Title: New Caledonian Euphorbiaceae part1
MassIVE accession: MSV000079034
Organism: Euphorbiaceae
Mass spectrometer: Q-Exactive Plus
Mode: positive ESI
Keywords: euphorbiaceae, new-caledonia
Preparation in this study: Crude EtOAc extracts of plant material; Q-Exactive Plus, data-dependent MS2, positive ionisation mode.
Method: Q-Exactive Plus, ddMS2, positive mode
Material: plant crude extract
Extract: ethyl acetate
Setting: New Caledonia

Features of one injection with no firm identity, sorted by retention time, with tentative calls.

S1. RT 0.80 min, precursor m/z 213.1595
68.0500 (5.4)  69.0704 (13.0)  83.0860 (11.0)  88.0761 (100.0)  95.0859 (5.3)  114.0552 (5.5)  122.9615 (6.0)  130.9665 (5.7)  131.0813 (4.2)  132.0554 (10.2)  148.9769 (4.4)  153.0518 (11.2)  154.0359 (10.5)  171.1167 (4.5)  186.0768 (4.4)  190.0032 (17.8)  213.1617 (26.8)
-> Small ions: 114.0552 C5H8NO2+, 95.0859 C7H11+, 88.0761 C4H10NO+, 83.0860 C6H11+, 69.0704 C5H9+, 68.0500 C4H6N+. No formula scored well. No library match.

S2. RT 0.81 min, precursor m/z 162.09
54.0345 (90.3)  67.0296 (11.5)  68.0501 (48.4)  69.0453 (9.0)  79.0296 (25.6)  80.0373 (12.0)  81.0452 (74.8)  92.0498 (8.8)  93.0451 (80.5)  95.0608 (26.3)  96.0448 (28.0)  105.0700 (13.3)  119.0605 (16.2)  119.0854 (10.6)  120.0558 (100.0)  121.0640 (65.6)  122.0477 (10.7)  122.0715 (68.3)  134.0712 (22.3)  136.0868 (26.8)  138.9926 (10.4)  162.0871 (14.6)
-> Small ions: 134.0712 C7H8N3+, 122.0715 C6H8N3+, 120.0558 C6H6N3+, 119.0854 C9H11+, 119.0605 C7H7N2+, 105.0700 C8H9+, 96.0448 C5H6NO+, 95.0608 C5H7N2+, 93.0451 C5H5N2+, 92.0498 C6H6N+, 68.0501 C4H6N+. No formula scored well. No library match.

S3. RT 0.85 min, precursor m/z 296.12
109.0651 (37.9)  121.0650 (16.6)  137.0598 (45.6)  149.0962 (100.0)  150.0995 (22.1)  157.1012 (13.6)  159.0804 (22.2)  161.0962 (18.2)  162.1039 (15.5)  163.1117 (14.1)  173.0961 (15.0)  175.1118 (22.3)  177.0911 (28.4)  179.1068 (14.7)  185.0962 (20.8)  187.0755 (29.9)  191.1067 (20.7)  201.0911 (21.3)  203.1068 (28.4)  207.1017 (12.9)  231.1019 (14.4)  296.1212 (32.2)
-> Small ions: 157.1012 C12H13+. No formula scored well. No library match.

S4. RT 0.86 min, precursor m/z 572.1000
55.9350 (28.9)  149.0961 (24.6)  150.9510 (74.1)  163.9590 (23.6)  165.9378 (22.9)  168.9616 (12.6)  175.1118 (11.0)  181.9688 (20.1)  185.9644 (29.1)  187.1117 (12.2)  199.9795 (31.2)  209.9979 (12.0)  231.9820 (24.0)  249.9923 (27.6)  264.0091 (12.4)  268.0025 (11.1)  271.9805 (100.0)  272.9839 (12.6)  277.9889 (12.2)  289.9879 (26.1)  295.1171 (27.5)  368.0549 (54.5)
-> Small ions: 149.0961 C10H13O+. No formula scored well. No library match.

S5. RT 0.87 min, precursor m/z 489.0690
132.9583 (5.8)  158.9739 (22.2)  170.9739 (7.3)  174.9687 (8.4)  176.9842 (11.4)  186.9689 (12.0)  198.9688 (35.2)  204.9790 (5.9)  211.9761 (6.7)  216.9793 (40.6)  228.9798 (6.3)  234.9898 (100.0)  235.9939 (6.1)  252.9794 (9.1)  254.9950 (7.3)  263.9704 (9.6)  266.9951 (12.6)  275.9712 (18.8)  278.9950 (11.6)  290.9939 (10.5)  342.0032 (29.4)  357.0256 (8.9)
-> Likely inorganic or metal-containing ion.

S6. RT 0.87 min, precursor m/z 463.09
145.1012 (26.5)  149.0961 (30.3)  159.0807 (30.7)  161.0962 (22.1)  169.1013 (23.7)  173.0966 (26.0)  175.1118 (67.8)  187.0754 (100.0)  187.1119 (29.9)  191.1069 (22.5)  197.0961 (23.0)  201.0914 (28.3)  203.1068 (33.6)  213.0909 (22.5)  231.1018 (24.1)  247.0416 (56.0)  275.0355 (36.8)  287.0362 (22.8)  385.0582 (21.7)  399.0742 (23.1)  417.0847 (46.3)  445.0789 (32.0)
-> Small ions: 169.1013 C13H13+, 149.0961 C10H13O+, 145.1012 C11H13+. No formula scored well. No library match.

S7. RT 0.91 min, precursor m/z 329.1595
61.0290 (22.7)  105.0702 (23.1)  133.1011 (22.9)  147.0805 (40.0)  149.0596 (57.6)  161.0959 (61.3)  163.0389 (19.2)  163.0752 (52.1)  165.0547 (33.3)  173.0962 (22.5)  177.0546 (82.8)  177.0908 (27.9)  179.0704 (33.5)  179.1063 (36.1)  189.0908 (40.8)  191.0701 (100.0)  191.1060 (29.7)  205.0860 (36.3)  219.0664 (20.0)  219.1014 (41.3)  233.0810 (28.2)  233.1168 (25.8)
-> Small ions: 105.0702 C8H9+, 61.0290 C2H5O2+. No formula scored well. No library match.

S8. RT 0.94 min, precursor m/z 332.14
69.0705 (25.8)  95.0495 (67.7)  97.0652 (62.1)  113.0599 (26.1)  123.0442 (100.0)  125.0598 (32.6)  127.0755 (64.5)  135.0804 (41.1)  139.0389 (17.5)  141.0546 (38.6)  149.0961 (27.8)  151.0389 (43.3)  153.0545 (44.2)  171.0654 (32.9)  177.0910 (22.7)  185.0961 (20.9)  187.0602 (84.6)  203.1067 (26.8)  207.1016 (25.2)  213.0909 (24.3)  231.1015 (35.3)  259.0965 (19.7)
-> Small ions: 149.0961 C10H13O+, 135.0804 C9H11O+, 127.0755 C7H11O2+, 125.0598 C7H9O2+, 123.0442 C7H7O2+, 113.0599 C6H9O2+, 97.0652 C6H9O+, 95.0495 C6H7O+, 69.0705 C5H9+. No formula scored well. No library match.

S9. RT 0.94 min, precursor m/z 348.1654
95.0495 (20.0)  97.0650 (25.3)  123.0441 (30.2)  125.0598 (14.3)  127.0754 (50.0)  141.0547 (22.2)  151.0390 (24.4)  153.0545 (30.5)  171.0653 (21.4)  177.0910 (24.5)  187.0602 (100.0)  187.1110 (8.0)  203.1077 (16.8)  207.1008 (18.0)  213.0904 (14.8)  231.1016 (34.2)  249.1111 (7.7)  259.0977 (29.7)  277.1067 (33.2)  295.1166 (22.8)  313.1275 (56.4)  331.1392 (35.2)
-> Small ions: 171.0653 C8H11O4+, 153.0545 C8H9O3+, 141.0547 C7H9O3+, 127.0754 C7H11O2+, 125.0598 C7H9O2+, 123.0441 C7H7O2+, 97.0650 C6H9O+, 95.0495 C6H7O+. No formula scored well. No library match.

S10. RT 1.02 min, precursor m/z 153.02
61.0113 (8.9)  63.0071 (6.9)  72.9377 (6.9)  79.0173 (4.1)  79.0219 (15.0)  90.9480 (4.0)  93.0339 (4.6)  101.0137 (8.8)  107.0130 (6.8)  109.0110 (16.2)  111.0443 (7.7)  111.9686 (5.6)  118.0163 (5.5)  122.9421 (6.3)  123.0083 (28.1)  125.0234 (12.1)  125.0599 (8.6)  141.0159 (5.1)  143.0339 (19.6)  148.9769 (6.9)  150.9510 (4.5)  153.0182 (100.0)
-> Small ions: 125.0234 C6H5O3+, 93.0339 C6H5O+. No formula scored well. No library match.

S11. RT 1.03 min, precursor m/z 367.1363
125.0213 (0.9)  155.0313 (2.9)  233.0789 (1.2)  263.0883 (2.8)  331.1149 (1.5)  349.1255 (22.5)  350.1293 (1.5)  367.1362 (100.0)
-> No formula scored well. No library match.

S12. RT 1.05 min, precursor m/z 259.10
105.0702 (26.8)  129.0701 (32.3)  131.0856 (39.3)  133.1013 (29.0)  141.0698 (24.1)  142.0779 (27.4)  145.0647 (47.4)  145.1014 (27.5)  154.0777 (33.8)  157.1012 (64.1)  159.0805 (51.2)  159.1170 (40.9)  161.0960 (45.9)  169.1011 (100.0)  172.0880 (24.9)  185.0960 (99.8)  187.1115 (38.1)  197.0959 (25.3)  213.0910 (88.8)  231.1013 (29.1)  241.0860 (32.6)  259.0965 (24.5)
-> Small ions: 169.1011 C13H13+, 157.1012 C12H13+, 145.1014 C11H13+, 141.0698 C11H9+, 131.0856 C10H11+, 129.0701 C10H9+, 105.0702 C8H9+. No formula scored well. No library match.

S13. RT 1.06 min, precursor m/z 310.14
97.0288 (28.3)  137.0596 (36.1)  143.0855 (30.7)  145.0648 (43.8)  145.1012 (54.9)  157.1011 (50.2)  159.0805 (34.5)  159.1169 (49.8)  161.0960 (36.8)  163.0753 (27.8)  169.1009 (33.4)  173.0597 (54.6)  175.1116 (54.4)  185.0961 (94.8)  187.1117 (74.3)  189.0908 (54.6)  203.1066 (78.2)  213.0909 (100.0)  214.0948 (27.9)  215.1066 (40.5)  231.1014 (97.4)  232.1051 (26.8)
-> Small ions: 169.1009 C13H13+, 159.1169 C12H15+, 157.1011 C12H13+, 145.1012 C11H13+, 143.0855 C11H11+, 97.0288 C5H5O2+. No formula scored well. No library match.

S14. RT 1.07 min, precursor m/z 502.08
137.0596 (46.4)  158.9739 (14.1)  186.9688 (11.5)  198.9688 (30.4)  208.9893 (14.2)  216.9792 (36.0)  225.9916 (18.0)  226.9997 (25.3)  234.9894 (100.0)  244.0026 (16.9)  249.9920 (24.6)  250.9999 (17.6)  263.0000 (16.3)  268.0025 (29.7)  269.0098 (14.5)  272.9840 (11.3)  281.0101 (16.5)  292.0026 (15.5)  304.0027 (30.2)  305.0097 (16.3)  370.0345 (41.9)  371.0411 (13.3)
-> No formula scored well. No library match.

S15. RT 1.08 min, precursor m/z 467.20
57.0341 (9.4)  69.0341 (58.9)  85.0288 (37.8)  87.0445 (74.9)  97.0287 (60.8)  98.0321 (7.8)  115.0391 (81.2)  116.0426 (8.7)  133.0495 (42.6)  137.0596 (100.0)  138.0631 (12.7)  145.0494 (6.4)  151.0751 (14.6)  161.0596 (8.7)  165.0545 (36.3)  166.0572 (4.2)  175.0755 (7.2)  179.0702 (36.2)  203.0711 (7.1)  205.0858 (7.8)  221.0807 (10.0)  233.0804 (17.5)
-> Small ions: 133.0495 C5H9O4+, 115.0391 C5H7O3+, 97.0287 C5H5O2+, 87.0445 C4H7O2+, 85.0288 C4H5O2+, 69.0341 C4H5O+, 57.0341 C3H5O+. No formula scored well. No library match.
